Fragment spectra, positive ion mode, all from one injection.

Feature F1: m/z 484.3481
[81.0713,70]
[89.0603,234] <C4H9O2+>
[93.0715,55]
[95.0862,65] <C7H11+>
[99.0456,64]
[101.0601,999] <C5H9O2+>
[107.0871,57]
[117.0912,68] <C6H13O2+>
[125.0964,74] <C8H13O+>
[133.0860,130]
-> Likely formula C23H46O9 ([M+NH4]+, ion C23H50NO9+). This scan alone may not settle the call. Retention 4.5 min.

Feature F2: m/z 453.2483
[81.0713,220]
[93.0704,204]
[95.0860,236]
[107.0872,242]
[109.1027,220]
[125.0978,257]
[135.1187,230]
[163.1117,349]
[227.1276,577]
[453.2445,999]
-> Possibly a dimer of the ion at 227.1276. Low-mass fragments fit 95.0860 C7H11+, 93.0704 C7H9+. Retention 4.5 min.

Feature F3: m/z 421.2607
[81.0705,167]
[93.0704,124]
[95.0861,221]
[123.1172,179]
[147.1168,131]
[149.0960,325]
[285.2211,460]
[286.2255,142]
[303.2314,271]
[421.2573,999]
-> Likely formula C24H36O6 ([M+H]+, ion C24H37O6+). Retention 4.5 min.

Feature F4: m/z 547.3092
[83.0861,552] <C6H11+>
[97.1016,511] <C7H13+>
[111.0808,320] <C7H11O+>
[125.0962,861] <C8H13O+>
[143.0704,370] <C7H11O3+>
[175.0965,394] <C8H15O4+>
[189.1120,885] <C9H17O4+>
[213.1154,476]
[227.1276,999] <C12H19O4+>
[245.1422,450]
-> Tentative composition C27H47O11+. Retention 4.5 min.

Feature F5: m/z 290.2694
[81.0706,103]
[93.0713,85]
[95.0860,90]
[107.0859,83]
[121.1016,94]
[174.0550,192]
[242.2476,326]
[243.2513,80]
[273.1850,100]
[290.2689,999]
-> Tentative composition C16H36NO3+. This scan alone may not settle the call. Retention 4.5 min.

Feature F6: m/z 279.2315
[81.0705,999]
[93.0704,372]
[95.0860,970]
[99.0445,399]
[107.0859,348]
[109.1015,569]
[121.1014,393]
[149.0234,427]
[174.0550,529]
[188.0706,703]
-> Low-mass fragments fit 121.1014 C9H13+, 109.1015 C8H13+, 107.0859 C8H11+, 99.0445 C5H7O2+, 95.0860 C7H11+, 93.0704 C7H9+, 81.0705 C6H9+. Retention 4.5 min.

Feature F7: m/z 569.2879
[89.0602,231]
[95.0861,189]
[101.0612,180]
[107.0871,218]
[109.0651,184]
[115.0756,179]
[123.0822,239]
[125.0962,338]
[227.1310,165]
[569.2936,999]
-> Low-mass fragments fit 125.0962 C8H13O+, 115.0756 C6H11O2+, 109.0651 C7H9O+, 95.0861 C7H11+, 89.0602 C4H9O2+. Possible markers: 89.0602 (polyethylene glycol unit). Retention 4.5 min.

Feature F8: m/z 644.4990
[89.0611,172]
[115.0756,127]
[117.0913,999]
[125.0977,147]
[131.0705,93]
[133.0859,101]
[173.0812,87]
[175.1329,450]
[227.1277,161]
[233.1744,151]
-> Low-mass fragments fit 131.0705 C6H11O3+, 117.0913 C6H13O2+, 115.0756 C6H11O2+. Retention 4.5 min.

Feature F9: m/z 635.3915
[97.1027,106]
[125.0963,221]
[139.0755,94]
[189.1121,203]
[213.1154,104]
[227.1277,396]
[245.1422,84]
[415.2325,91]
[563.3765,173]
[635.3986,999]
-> Low-mass fragments fit 125.0963 C8H13O+. Retention 4.5 min.

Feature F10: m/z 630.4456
[89.0602,100]
[103.0757,117] <C5H11O2+>
[115.0770,82]
[117.0913,387] <C6H13O2+>
[125.0962,67] <C8H13O+>
[131.0704,999] <C6H11O3+>
[132.0754,72]
[175.1328,134] <C9H19O3+>
[189.1122,147] <C9H17O4+>
[447.3472,52] <C28H47O4+ loss of C8H13N3O2>
-> Tentative composition C36H60N3O6+. This spectrum alone may not be enough to confirm it. Retention 4.5 min.

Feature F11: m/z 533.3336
[83.0861,82] <C6H11+>
[97.1016,85] <C7H13+>
[111.0444,103] <C6H7O2+>
[125.0962,119] <C8H13O+>
[155.0702,360] <C8H11O3+>
[173.0809,999] <C8H13O4+>
[189.1120,89] <C9H17O4+>
[373.2220,65] <C19H33O7+ loss of C8H16O3>
[517.2280,316]
[518.2311,76]
-> Tentative composition C27H49O10+. Retention 4.5 min.

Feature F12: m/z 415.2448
[83.0861,485] <C6H11+>
[95.0870,453]
[97.1027,638]
[125.0963,974] <C8H13O+>
[143.0104,461] <C2H8O5P+>
[189.1122,466] <C9H17O4+>
[199.0729,493] <C6H16O5P+>
[203.1068,999] <C13H15O2+>
[243.0987,502] <C8H20O6P+ loss of C10H20O2>
[335.2222,620]
-> [M+H]+ of C18H39O8P; a weak lead is bis(2-butoxyethyl) 2-(3-hydroxybutoxy)ethyl phosphate, CCCCOCCOP(=O)(OCCOCCCC)OCCOCCC(C)O or something close to it. This scan alone may not settle the call. Retention 4.5 min.
Structure candidates for C18H39O8P [M+H]+, most likely first: 0.13 bis(2-butoxyethyl) 2-(3-hydroxybutoxy)ethyl phosphate, CCCCOCCOP(=O)(OCCOCCCC)OCCOCCC(C)O | 0.08 bis(2-butoxyethyl) 2-(4-hydroxybutoxy)ethyl phosphate, CCCCOCCOP(=O)(OCCOCCCC)OCCOCCCCO | 0.79 not listed

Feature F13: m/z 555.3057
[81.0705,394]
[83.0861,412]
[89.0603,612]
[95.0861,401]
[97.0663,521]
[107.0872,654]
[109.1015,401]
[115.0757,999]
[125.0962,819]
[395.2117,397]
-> Low-mass fragments fit 125.0962 C8H13O+, 115.0757 C6H11O2+, 109.1015 C8H13+, 95.0861 C7H11+, 89.0603 C4H9O2+, 83.0861 C6H11+, 81.0705 C6H9+. Possible markers: 89.0603 (polyethylene glycol unit). Retention 4.5 min.

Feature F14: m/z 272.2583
[81.0705,20] <C6H9+ loss of C10H25NO2>
[85.1024,15]
[88.0771,15]
[95.0871,27]
[100.0764,19] <C5H10NO+ loss of C11H24O>
[104.0710,195] <C4H10NO2+ loss of C12H24>
[121.1029,16]
[254.2475,108] <C16H32NO+ loss of H2O>
[255.2514,28]
[272.2583,999] <precursor>
-> Tentative composition C16H34NO2+. This scan alone may not settle the call. Retention 4.5 min.

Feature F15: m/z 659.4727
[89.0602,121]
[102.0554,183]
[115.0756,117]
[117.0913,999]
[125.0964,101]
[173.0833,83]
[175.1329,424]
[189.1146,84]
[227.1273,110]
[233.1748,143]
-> Low-mass fragments fit 125.0964 C8H13O+, 117.0913 C6H13O2+, 115.0756 C6H11O2+, 102.0554 C4H8NO2+, 89.0602 C4H9O2+. Retention 4.5 min.

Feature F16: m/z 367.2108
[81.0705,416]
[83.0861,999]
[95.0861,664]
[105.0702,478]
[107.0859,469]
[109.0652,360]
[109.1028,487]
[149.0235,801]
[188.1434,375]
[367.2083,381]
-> Composition C20H31O6+; not identified further. This scan alone may not settle the call. Retention 4.5 min.

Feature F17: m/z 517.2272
[83.0497,77] <C5H7O+>
[89.0603,56] <C4H9O2+>
[101.0601,55] <C5H9O2+>
[111.0444,150] <C6H7O2+>
[125.0962,50] <C8H13O+>
[129.0548,50] <C6H9O3+>
[155.0702,462] <C8H11O3+>
[156.0758,48]
[173.0809,999] <C8H13O4+>
[174.0841,104]
-> Likely formula C24H36O12 ([M+H]+, ion C24H37O12+). Retention 4.6 min.
Structure candidates for C24H36O12 [M+H]+, most likely first: 0.20 O=C1CCCCC(=O)OCCOC(=O)CCCCC(=O)OCCOC(=O)CCCCC(=O)OCCO1 (in silico) | 0.80 not listed

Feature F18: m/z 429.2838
[89.0611,12]
[95.0861,8] <C7H11+>
[99.0456,9]
[107.0871,10]
[125.0964,11] <C8H13O+>
[133.0649,106] <C9H9O+>
[134.0700,10]
[387.2352,82] <C18H36NaO7+ loss of C3H6>
[388.2384,19]
[429.2831,999] <precursor>
-> Tentative composition C21H42NaO7+. Another ion of the same compound would help confirm this. Retention 4.6 min.

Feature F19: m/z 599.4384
[89.0602,85] <C4H9O2+>
[95.0860,57] <C7H11+>
[99.0809,79] <C6H11O+>
[115.0757,198] <C6H11O2+>
[117.0913,999] <C6H13O2+>
[118.0947,62]
[125.0963,68] <C8H13O+>
[175.1330,313] <C9H19O3+>
[233.1747,84] <C12H25O4+>
[447.3468,87]
-> [M+H]+ of C30H62O11; a weak lead is PPG (10), CC(O)COC(C)COC(C)COC(C)COC(C)COC(C)COC(C)COC(C)COC(C)COC(C)CO or something close to it. Retention 4.6 min.
Structure candidates for C30H62O11 [M+H]+, most likely first: 0.29 PPG (10), CC(O)COC(C)COC(C)COC(C)COC(C)COC(C)COC(C)COC(C)COC(C)COC(C)CO | 0.71 not listed

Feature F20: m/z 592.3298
[83.0861,246] <C6H11+>
[97.1016,200] <C7H13+>
[125.0963,390] <C8H13O+>
[175.0966,242] <C8H15O4+>
[189.1122,378] <C9H17O4+>
[213.1121,580] <C11H17O4+>
[227.1277,999] <C12H19O4+>
[383.2060,204] <C20H31O7+>
[387.2006,304] <C19H31O8+>
[401.2166,268] <C20H33O8+ loss of C8H17NO4>
-> Tentative composition C28H50NO12+. Retention 4.6 min.

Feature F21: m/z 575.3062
[83.0861,371] <C6H11+>
[97.1016,327] <C7H13+>
[111.0808,239] <C7H11O+>
[125.0963,557] <C8H13O+>
[175.0966,353] <C8H15O4+>
[189.1121,499] <C9H17O4+>
[213.1121,610] <C11H17O4+>
[227.1277,999] <C12H19O4+>
[383.2065,230] <C20H31O7+ loss of C8H16O5>
[387.2008,288] <C19H31O8+ loss of C9H16O4>
-> Tentative composition C28H47O12+. Retention 4.6 min.

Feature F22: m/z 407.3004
[81.0705,119] <C6H9+>
[83.0861,999] <C6H11+>
[99.0809,154] <C6H11O+>
[101.0965,632] <C6H13O+>
[115.0756,154] <C6H11O2+>
[121.0399,141]
[157.1223,286] <C9H17O2+>
[163.0987,103]
[171.1380,108] <C10H19O2+>
[389.2430,124]
-> Tentative composition C21H43O7+. Another ion of the same compound would help confirm this. Retention 4.6 min.

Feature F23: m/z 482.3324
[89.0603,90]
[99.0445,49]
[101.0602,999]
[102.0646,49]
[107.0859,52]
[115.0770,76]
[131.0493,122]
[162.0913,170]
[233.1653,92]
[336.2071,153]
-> Low-mass fragments fit 107.0859 C8H11+, 101.0602 C5H9O2+, 89.0603 C4H9O2+. Retention 4.6 min.

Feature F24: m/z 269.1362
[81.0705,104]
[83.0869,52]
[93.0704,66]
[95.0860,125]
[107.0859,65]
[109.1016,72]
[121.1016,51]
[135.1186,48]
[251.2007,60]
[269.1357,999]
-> Tentative composition C12H22NaO5+. Retention 4.6 min.

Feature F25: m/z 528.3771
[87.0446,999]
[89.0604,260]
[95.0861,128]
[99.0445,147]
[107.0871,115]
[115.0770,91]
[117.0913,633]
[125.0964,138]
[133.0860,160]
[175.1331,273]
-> Low-mass fragments fit 125.0964 C8H13O+, 117.0913 C6H13O2+, 99.0445 C5H7O2+, 95.0861 C7H11+, 89.0604 C4H9O2+, 87.0446 C4H7O2+. Possible markers: 89.0604 (polyethylene glycol unit). Retention 4.6 min.

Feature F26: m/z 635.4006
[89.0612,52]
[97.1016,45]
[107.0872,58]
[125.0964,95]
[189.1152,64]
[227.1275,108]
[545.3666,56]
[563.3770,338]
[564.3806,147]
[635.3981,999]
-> Low-mass fragments fit 125.0964 C8H13O+, 97.1016 C7H13+. Retention 4.6 min.

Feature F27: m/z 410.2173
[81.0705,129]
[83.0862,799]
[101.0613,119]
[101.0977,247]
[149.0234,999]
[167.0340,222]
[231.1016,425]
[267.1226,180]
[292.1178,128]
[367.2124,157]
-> Reads as metal adduct ion. Retention 4.6 min.

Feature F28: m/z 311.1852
[95.0860,54] <C7H11+>
[111.0444,57] <C6H7O2+>
[153.0546,86] <C8H9O3+ loss of C9H18O2>
[209.1172,999] <C12H17O3+ loss of C5H10O2>
[210.1206,168]
[237.1120,820] <C13H17O4+ loss of C4H10O>
[238.1154,138]
[255.1225,176] <C13H19O5+ loss of C4H8>
[293.1743,80] <C17H25O4+ loss of H2O>
[311.1847,69] <precursor>
-> Likely formula C17H26O5 ([M+H]+, ion C17H27O5+). Retention 4.6 min.

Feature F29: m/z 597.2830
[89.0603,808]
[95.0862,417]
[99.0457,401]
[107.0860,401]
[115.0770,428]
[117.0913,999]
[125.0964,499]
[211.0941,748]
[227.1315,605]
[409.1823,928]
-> Low-mass fragments fit 125.0964 C8H13O+, 117.0913 C6H13O2+, 107.0860 C8H11+, 95.0862 C7H11+, 89.0603 C4H9O2+. Possible markers: 89.0603 (polyethylene glycol unit). Retention 4.6 min.

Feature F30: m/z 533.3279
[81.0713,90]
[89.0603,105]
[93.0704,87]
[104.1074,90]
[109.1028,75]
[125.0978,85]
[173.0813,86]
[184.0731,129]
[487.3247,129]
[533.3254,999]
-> Neutral losses: CH2O2 to 487.3247. Low-mass fragments fit 104.1074 C5H14NO+, 93.0704 C7H9+, 89.0603 C4H9O2+. Possible markers: 104.1074 (choline), 89.0603 (polyethylene glycol unit). Retention 4.6 min.

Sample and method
Listed for the study as a whole: Homo sapiens, environmental samples
MS platform: Orbitrap (Q-Exactive)
Study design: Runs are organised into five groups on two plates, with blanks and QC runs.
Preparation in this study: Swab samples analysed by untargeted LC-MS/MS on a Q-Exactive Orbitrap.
This injection: material: swab
Accession: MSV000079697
